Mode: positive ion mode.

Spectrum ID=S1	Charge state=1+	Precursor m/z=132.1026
    69.0705 | 6 <C5H9+ (loss of CH5NO2)>
    84.0448 | 17 <C4H6NO+ (loss of C2H8O)>
    84.0812 | 3
    85.0481 | 5
    86.0968 | 100 <C5H12N+ (loss of CH2O2)>
    87.1001 | 6
    90.0553 | 26 <C3H8NO2+ (loss of C3H6)>
    132.1020 | 3 <C6H14NO2+ (precursor)>
$$$$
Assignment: Tentatively Leucine, CC(C)CC(N)C(=O)O or a related isomer (C6H13NO2, [M+H]+). Eluted at 2.3 min.
Candidates for C6H13NO2 [M+H]+, with the chance of each: Leucine, CC(C)CC(N)C(=O)O, p=0.65; Isoleucine, CCC(C)C(N)C(=O)O, p=0.05; not listed, p=0.30

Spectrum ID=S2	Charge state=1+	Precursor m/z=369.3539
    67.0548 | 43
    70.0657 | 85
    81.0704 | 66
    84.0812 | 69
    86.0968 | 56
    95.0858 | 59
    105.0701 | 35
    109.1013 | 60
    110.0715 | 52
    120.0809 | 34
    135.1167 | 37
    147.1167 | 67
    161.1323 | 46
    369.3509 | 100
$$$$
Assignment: By mass alone: 161.1323 C12H17+, 147.1167 C11H15+, 135.1167 C10H15+, 120.0809 C8H10N+, 110.0715 C5H8N3+, 109.1013 C8H13+, 105.0701 C8H9+, 95.0858 C7H11+, 86.0968 C5H12N+, 84.0812 C5H10N+, 81.0704 C6H9+, 70.0657 C4H8N+, 67.0548 C5H7+. Often a marker: 120.0809 (phenylalanine immonium), 110.0715 (histidine immonium), 86.0968 (leucine or isoleucine immonium); isomers are possible. Eluted at 2.3 min.

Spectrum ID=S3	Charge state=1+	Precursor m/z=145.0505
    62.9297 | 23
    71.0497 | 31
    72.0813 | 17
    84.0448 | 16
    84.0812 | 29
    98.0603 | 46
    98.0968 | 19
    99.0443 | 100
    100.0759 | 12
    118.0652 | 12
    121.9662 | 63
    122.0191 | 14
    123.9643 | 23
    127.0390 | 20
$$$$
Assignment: Neutral losses: H2O to 127.0390, CH2O2 to 99.0443, C2H2O3 to 71.0497. By mass alone: 99.0443 C5H7O2+, 84.0448 C4H6NO+, 71.0497 C4H7O+. Often a marker: 84.0448 (glutamate or glutamine fragment); isomers are possible. Eluted at 2.3 min.

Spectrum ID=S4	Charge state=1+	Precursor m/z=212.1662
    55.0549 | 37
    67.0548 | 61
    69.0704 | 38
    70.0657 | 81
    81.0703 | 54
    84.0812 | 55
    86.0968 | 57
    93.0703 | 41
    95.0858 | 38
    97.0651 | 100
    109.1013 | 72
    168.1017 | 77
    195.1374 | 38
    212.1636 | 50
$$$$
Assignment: By mass alone: 109.1013 C8H13+, 97.0651 C6H9O+, 95.0858 C7H11+, 93.0703 C7H9+, 86.0968 C5H12N+, 84.0812 C5H10N+, 81.0703 C6H9+, 70.0657 C4H8N+, 69.0704 C5H9+, 67.0548 C5H7+, 55.0549 C4H7+. Often a marker: 86.0968 (leucine or isoleucine immonium), 84.0812 (lysine or pipecolate immonium), 70.0657 (proline immonium); isomers are possible. Eluted at 2.4 min.

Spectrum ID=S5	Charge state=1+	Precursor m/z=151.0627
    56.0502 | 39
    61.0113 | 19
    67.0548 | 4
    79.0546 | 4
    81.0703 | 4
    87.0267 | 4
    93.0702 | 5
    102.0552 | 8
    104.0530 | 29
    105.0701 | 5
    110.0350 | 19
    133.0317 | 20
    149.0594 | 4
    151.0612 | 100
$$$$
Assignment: By mass alone: 110.0350 C4H4N3O+, 105.0701 C8H9+, 93.0702 C7H9+, 81.0703 C6H9+, 79.0546 C6H7+, 56.0502 C3H6N+. Eluted at 2.4 min.

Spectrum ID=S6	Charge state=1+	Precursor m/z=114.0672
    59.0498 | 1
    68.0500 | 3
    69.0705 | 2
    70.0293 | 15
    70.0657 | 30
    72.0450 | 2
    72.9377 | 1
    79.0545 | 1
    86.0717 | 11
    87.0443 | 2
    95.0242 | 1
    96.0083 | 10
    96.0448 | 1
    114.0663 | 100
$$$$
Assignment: Neutral losses: CO to 86.0717. By mass alone: 87.0443 C4H7O2+, 72.0450 C3H6NO+, 70.0657 C4H8N+, 70.0293 C3H4NO+, 69.0705 C5H9+, 68.0500 C4H6N+. Often a marker: 70.0657 (proline immonium); isomers are possible. Eluted at 2.4 min.

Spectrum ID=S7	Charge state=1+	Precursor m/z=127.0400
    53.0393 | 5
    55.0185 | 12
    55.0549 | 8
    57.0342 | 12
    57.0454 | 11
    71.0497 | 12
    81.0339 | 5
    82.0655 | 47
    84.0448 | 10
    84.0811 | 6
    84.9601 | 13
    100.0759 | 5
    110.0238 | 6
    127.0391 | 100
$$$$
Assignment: Neutral losses: CH2O2 to 81.0339. By mass alone: 81.0339 C5H5O+, 71.0497 C4H7O+, 57.0454 C2H5N2+, 57.0342 C3H5O+, 55.0549 C4H7+, 55.0185 C3H3O+, 53.0393 C4H5+. Eluted at 2.4 min.

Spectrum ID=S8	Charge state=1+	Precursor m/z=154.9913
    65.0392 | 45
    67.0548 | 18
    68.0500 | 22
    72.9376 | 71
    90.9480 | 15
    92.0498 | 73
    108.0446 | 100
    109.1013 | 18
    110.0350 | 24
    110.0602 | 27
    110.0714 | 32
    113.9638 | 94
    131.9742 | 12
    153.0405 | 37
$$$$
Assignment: Likely iron adduct ion: FeC4H7N2O+. This scan alone may not settle the call. Eluted at 2.4 min.

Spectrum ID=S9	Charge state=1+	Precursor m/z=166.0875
    79.0546 | 2
    84.9601 | 45
    93.0702 | 3
    102.9705 | 3
    103.0545 | 7 <C8H7+ (loss of CH5NO2)>
    107.0493 | 3
    107.0858 | 2
    120.0808 | 100 <C8H10N+ (loss of CH2O2)>
    121.0842 | 8
    124.0506 | 5
    125.9863 | 3
    131.0490 | 3
    166.0853 | 4 <C9H12NO2+ (precursor)>
$$$$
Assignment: [M+H]+ of C9H11NO2; best candidate, uncertain: Phenylalanine, NC(Cc1ccccc1)C(=O)O. Eluted at 2.4 min.
Candidates for C9H11NO2 [M+H]+, with the chance of each: Phenylalanine, NC(Cc1ccccc1)C(=O)O, p=0.56; not listed, p=0.44

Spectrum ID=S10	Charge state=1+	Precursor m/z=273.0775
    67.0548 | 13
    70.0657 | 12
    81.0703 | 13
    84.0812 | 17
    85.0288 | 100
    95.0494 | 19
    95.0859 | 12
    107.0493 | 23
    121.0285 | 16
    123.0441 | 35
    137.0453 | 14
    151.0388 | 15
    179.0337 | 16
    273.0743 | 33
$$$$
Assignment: By mass alone: 107.0493 C7H7O+, 95.0859 C7H11+, 95.0494 C6H7O+, 85.0288 C4H5O2+, 81.0703 C6H9+, 70.0657 C4H8N+, 67.0548 C5H7+. Eluted at 2.4 min.

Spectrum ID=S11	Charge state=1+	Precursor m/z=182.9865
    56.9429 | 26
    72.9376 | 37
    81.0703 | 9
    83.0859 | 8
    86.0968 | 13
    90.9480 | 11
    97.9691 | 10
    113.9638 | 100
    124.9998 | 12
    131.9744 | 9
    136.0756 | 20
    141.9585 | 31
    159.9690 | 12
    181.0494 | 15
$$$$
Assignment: Likely iron adduct ion: FeC5H7N2O2+. Eluted at 2.4 min.

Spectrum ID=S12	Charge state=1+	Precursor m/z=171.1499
    55.0549 | 26 <C4H7+>
    70.0657 | 14 <C4H8N+>
    72.0449 | 97 <C3H6NO+ (loss of C6H13N)>
    83.0859 | 32 <C6H11+ (loss of C3H8N2O)>
    84.0448 | 50 <C4H6NO+ (loss of C5H13N)>
    86.0967 | 15 <C5H12N+ (loss of C4H7NO)>
    89.0713 | 89 <C3H9N2O+ (loss of C6H10)>
    92.0498 | 14 <C6H6N+ (loss of C3H13NO)>
    93.0577 | 21 <C6H7N+•>
    111.0442 | 15
    128.0162 | 27
    128.9507 | 18
    130.0499 | 36
    171.1489 | 100 <C9H19N2O+ (precursor)>
$$$$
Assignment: Ion C9H19N2O+, likely [M+H]+ of C9H18N2O; structure open. Eluted at 2.5 min.
Candidates for C9H18N2O [M+H]+, with the chance of each: 3-Cyclohexyl-1,1-dimethylurea, CN(C)C(=O)NC1CCCCC1, p=0.14; not listed, p=0.86

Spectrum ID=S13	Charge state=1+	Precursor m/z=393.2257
    149.0232 | 1 <C8H5O3+>
    166.0860 | 1
    375.2133 | 15 <C20H32NaO5+ (loss of H2O)>
    376.2166 | 3
    393.2237 | 100 <C20H34NaO6+ (precursor)>
$$$$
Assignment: [M+Na]+ of C20H34O6; best candidate, uncertain: 6-keto-PGF1a, CCCCCC(O)C=CC1C(O)CC(O)C1CC(=O)CCCCC(=O)O. Likely class: Fatty Acyls. Eluted at 2.5 min.
Candidates for C20H34O6 [M+Na]+, with the chance of each: 6-keto-PGF1a, CCCCCC(O)C=CC1C(O)CC(O)C1CC(=O)CCCCC(=O)O, p=0.64; TXB2, CCCCCC(O)C=CC1OC(O)CC(O)C1CC=CCCCC(=O)O, p=0.12; 19R-Hydroxy-PGE1, CC(O)CCCC(O)C=CC1C(O)CC(=O)C1CCCCCCC(=O)O, p=0.06; not listed, p=0.18

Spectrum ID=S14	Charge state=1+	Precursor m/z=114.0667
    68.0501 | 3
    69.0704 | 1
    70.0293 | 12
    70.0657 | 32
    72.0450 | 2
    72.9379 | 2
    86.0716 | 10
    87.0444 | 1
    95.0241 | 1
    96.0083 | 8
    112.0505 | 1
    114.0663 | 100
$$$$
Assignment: Ion C4H8N3O+, likely [M+H]+ of C4H7N3O; structure open. Eluted at 2.5 min.

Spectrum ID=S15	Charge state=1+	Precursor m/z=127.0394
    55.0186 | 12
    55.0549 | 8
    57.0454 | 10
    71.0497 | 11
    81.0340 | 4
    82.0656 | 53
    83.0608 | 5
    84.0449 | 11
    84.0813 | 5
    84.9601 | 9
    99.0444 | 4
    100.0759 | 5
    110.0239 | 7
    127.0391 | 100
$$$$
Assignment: Best ion formula, uncertain: C6H7O3+. Eluted at 2.6 min.

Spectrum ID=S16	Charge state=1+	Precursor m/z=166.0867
    84.9601 | 35
    93.0702 | 3
    103.0545 | 7 <C8H7+ (loss of CH5NO2)>
    107.0492 | 2
    120.0808 | 100 <C8H10N+ (loss of CH2O2)>
    121.0842 | 9
    124.0506 | 5
    125.9862 | 3
    131.0490 | 3
    166.0860 | 4 <C9H12NO2+ (precursor)>
$$$$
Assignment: [M+H]+ of C9H11NO2; best candidate, uncertain: Phenylalanine, NC(Cc1ccccc1)C(=O)O. Eluted at 2.6 min.
Candidates for C9H11NO2 [M+H]+, with the chance of each: Phenylalanine, NC(Cc1ccccc1)C(=O)O, p=0.56; not listed, p=0.44

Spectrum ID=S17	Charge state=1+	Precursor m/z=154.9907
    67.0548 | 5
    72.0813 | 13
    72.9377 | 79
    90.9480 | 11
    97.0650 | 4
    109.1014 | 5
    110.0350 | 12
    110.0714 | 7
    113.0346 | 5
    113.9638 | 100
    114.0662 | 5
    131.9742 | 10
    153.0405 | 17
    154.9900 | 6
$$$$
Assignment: Likely iron adduct ion: FeC4H7N2O+. Eluted at 2.6 min.

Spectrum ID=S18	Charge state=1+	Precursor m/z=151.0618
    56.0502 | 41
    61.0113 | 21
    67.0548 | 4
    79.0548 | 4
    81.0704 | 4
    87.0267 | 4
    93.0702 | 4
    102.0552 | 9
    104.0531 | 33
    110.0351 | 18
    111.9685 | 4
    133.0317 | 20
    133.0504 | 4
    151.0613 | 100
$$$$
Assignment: The ion is C6H7N4O+. Eluted at 2.7 min.

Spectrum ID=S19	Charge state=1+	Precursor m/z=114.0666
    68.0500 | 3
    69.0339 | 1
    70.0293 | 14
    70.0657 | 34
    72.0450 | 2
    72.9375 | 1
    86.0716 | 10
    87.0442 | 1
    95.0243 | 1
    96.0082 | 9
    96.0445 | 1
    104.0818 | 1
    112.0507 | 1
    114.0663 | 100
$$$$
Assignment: Ion C4H8N3O+, likely [M+H]+ of C4H7N3O; structure open. Eluted at 2.7 min.

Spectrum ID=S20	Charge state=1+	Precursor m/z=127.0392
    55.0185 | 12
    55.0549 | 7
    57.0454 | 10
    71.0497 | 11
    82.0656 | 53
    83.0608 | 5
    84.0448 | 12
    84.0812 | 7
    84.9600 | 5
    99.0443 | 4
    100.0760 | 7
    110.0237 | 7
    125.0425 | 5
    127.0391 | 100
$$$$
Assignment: By mass alone: 99.0443 C5H7O2+, 71.0497 C4H7O+, 57.0454 C2H5N2+, 55.0549 C4H7+, 55.0185 C3H3O+. Eluted at 2.7 min.

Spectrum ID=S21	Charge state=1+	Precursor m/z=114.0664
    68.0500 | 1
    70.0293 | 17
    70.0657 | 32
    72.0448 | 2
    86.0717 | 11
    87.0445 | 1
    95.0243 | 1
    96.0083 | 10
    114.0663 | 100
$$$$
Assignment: Ion C4H8N3O+, likely [M+H]+ of C4H7N3O; structure open. Eluted at 3.0 min.

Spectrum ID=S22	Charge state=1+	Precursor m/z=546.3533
    57.0705 | 5 <C4H9+>
    60.0814 | 6 <C3H10N+>
    71.0736 | 3
    86.0968 | 23 <C5H12N+>
    104.1072 | 100 <C5H14NO+>
    105.1105 | 5
    124.9998 | 4
    146.9816 | 12 <C2H5NaO4P+>
    184.0733 | 15
    341.3042 | 7 <C21H41O3+>
    461.2635 | 6 <C21H43NaO7P+ (loss of C5H11N)>
    487.2788 | 26 <C23H45NaO7P+ (loss of C3H9N)>
    488.2828 | 6
    546.3528 | 21 <C26H54NNaO7P+ (precursor)>
$$$$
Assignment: Ion C26H54NNaO7P+, likely [M+Na]+ of C26H54NO7P; structure open. Likely class: Glycerophospholipids. Eluted at 3.1 min.

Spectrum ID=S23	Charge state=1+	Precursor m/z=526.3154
    57.0705 | 14 <C4H9+>
    60.0814 | 14 <C3H10N+>
    71.0860 | 9 <C5H11+>
    86.0968 | 39 <C5H12N+>
    88.0396 | 29 <C3H6NO2+>
    98.9845 | 19 <H4O4P+>
    104.1072 | 91 <C5H14NO+>
    106.0501 | 12 <C3H8NO3+>
    124.9997 | 23 <C2H6O4P+>
    155.0101 | 13 <C3H8O5P+>
    184.0732 | 100 <C5H15NO4P+>
    341.3043 | 35 <C21H41O3+>
    421.2714 | 8 <C21H42O6P+>
    524.3702 | 24
$$$$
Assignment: A weak lead: LPS 18:0, C24H48NO9P, [M+H]+. Eluted at 3.1 min.

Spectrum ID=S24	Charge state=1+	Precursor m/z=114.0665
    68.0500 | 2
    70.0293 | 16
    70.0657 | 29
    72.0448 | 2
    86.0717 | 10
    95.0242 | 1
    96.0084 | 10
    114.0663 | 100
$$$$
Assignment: Ion C4H8N3O+, likely [M+H]+ of C4H7N3O; structure open. Eluted at 3.2 min.

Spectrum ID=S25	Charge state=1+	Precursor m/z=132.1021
    69.0704 | 5 <C5H9+ (loss of CH5NO2)>
    84.0448 | 23 <C4H6NO+ (loss of C2H8O)>
    84.0812 | 5 <C5H10N+ (loss of CH4O2)>
    85.0481 | 7
    86.0968 | 100 <C5H12N+ (loss of CH2O2)>
    87.1000 | 6
    90.0553 | 11 <C3H8NO2+ (loss of C3H6)>
    130.0499 | 2
    132.1017 | 2 <C6H14NO2+ (precursor)>
$$$$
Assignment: Tentatively Leucine, CC(C)CC(N)C(=O)O or a related isomer (C6H13NO2, [M+H]+). Likely class: Carboxylic acids and derivatives. Eluted at 3.2 min.
Candidates for C6H13NO2 [M+H]+, with the chance of each: Leucine, CC(C)CC(N)C(=O)O, p=0.64; Isoleucine, CCC(C)C(N)C(=O)O, p=0.05; not listed, p=0.31

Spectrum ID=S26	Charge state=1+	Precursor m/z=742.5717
    57.0342 | 8 <C3H5O+>
    57.0706 | 30 <C4H9+>
    60.0814 | 6 <C3H10N+>
    71.0735 | 10
    71.0861 | 20 <C5H11+>
    85.1016 | 11 <C6H13+>
    86.0968 | 63 <C5H12N+>
    124.9998 | 20
    146.9816 | 24 <C2H5NaO4P+>
    184.0732 | 100
    537.5253 | 6 <C35H69O3+>
    683.4963 | 18
    684.5000 | 7
    742.5703 | 10 <C40H82NNaO7P+ (precursor)>
$$$$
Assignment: Best ion formula, uncertain: C40H82NNaO7P+. Eluted at 3.2 min.

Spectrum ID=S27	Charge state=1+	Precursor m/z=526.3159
    57.0705 | 16 <C4H9+>
    60.0814 | 18 <C3H10N+>
    71.0860 | 9 <C5H11+>
    86.0968 | 50 <C5H12N+>
    88.0396 | 28 <C3H6NO2+>
    98.9844 | 19 <H4O4P+>
    104.1072 | 94 <C5H14NO+>
    105.1106 | 7
    106.0500 | 13 <C3H8NO3+>
    124.9997 | 28 <C2H6O4P+>
    155.0099 | 12 <C3H8O5P+>
    184.0731 | 100 <C5H15NO4P+>
    341.3041 | 37 <C21H41O3+>
    524.3709 | 20
$$$$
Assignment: A weak lead: LPS 18:0, C24H48NO9P, [M+H]+. Eluted at 3.3 min.

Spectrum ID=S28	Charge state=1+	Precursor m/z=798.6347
    57.0705 | 6 <C4H9+>
    60.0814 | 6 <C3H10N+>
    71.0735 | 4
    71.0861 | 4 <C5H11+>
    85.1016 | 2
    86.0968 | 38 <C5H12N+>
    87.1001 | 2
    98.9844 | 3
    104.1072 | 2
    124.9998 | 20 <C2H6O4P+>
    146.9816 | 5
    184.0731 | 100 <C5H15NO4P+>
    185.0768 | 6
    739.5607 | 3
$$$$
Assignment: Probably PC O-38:3, C46H88NO7P, as [M+H]+. This scan alone may not settle the call. Eluted at 3.3 min.

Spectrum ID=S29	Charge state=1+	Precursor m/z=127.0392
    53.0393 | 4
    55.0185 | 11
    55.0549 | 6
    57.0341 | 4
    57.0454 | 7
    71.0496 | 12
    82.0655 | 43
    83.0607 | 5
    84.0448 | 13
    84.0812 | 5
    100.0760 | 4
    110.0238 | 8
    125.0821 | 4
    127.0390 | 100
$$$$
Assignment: By mass alone: 71.0496 C4H7O+, 57.0454 C2H5N2+, 57.0341 C3H5O+, 55.0549 C4H7+, 55.0185 C3H3O+, 53.0393 C4H5+. Eluted at 3.3 min.

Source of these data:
Sample origin: Mus musculus
Mass spectrometer: Q Exactive Plus
Run details: intestine segment position: C; time: 10 days of treatment; material: large intestine tissue; treatment: benznidazole; health: acute Chagas disease (T. cruzi infected)
Project: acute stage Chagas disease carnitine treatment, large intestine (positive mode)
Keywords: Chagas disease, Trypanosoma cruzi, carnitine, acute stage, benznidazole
